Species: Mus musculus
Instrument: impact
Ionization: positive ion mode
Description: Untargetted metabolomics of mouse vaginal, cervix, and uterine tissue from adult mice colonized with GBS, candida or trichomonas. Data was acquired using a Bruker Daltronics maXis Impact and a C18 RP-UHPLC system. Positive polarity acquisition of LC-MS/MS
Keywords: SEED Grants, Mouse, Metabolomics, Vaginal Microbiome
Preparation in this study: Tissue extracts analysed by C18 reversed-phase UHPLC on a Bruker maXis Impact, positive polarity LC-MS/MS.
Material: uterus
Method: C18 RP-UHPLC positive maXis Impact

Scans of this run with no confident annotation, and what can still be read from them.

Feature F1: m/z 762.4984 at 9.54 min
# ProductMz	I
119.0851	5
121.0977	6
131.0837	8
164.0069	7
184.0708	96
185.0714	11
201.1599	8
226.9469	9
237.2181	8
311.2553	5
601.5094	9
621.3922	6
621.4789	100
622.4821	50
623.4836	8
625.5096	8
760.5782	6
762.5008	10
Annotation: Precursor loses C2H8NO4P to 621.4789. Low-mass fragments fit 121.0977 C4H13N2O2+.

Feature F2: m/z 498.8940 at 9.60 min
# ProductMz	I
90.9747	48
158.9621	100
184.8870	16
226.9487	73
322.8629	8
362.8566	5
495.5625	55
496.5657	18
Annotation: Reads as inorganic or metal-containing ion.

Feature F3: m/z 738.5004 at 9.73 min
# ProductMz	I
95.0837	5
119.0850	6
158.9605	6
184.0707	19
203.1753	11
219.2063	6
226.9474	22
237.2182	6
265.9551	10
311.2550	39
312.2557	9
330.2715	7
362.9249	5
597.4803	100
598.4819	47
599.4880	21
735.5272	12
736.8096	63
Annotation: Precursor loses C2H8NO4P to 597.4803. Low-mass fragments fit 119.0850 C9H11+.

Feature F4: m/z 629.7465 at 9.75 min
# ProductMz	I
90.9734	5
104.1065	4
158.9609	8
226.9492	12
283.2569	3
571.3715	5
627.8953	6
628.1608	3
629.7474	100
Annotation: Reads as inorganic or metal-containing ion.

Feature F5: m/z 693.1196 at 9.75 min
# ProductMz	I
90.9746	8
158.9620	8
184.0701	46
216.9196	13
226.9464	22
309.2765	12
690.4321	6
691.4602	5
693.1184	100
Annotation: Reads as inorganic or metal-containing ion. A better scan would help confirm this.

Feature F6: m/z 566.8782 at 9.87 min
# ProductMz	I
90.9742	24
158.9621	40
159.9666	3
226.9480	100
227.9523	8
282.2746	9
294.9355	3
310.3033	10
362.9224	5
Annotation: Reads as inorganic or metal-containing ion.

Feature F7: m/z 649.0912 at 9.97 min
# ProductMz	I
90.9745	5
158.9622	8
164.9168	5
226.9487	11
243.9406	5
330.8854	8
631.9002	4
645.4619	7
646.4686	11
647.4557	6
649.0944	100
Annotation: Reads as inorganic or metal-containing ion.

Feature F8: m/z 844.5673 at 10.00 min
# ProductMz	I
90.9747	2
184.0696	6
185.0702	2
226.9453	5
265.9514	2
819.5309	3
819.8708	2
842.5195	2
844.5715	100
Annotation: Ion formula probably C45H83NO11P+. A better scan would help confirm this.

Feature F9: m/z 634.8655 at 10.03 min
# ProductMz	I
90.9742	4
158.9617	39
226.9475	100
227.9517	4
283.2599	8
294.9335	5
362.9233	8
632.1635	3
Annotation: Reads as inorganic or metal-containing ion.

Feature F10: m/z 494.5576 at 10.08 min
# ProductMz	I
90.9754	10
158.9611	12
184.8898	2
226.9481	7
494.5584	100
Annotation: Reads as inorganic or metal-containing ion.

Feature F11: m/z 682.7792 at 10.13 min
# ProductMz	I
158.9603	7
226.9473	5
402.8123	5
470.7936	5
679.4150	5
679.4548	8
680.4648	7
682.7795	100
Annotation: Reads as inorganic or metal-containing ion. A better scan would help confirm this.

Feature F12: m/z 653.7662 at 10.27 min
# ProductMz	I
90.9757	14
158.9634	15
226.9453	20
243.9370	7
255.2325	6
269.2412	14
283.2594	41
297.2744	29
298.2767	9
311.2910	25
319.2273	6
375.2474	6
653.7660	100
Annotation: Reads as inorganic or metal-containing ion. A better scan would help confirm this.

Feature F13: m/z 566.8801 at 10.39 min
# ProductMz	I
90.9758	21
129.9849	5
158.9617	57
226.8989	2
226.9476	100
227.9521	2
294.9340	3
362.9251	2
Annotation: Reads as inorganic or metal-containing ion.

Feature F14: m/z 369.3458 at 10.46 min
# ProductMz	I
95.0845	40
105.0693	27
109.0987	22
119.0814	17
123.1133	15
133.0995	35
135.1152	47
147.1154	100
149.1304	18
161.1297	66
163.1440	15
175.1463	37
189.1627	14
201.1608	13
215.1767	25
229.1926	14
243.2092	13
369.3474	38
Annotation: Low-mass fragments fit 163.1440 C7H19N2O2+, 119.0814 C4H11N2O2+, 105.0693 C8H9+.

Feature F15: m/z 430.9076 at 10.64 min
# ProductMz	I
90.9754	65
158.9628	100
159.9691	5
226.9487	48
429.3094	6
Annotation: Reads as inorganic or metal-containing ion.

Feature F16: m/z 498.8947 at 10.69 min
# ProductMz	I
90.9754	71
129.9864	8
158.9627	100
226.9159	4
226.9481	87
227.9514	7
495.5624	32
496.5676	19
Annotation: Reads as inorganic or metal-containing ion.

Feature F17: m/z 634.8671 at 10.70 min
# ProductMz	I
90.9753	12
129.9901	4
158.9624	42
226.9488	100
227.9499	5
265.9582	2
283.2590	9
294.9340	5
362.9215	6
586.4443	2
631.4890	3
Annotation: Reads as inorganic or metal-containing ion.

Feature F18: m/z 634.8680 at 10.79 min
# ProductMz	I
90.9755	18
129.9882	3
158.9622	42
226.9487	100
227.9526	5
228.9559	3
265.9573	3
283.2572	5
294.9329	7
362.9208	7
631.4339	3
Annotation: Reads as inorganic or metal-containing ion.

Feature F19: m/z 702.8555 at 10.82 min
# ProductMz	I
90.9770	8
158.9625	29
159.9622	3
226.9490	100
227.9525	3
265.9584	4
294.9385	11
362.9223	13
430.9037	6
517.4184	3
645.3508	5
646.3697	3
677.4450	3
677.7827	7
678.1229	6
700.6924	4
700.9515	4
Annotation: Likely salt cluster ion: C7H14O21P2Na9+. A better scan would help confirm this.

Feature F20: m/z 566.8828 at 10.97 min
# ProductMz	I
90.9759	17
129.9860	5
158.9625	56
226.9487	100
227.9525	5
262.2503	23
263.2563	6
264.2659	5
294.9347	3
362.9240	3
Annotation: Reads as inorganic or metal-containing ion.

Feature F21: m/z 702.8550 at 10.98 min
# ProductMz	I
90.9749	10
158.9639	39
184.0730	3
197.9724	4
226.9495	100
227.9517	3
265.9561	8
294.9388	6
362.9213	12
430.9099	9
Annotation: Likely salt cluster ion: C7H14O21P2Na9+.

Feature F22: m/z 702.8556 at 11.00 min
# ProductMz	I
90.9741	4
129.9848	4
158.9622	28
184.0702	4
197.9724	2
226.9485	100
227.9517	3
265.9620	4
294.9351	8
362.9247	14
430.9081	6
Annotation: Likely salt cluster ion: C7H14O21P2Na9+.

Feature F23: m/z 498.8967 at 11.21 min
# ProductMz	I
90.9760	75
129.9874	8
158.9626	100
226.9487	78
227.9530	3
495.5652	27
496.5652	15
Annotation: Reads as inorganic or metal-containing ion.

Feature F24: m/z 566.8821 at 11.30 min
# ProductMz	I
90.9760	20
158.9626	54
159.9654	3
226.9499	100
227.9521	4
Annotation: Reads as inorganic or metal-containing ion.

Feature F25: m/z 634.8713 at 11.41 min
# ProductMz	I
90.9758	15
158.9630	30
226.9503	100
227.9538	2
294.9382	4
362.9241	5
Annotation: Reads as inorganic or metal-containing ion.
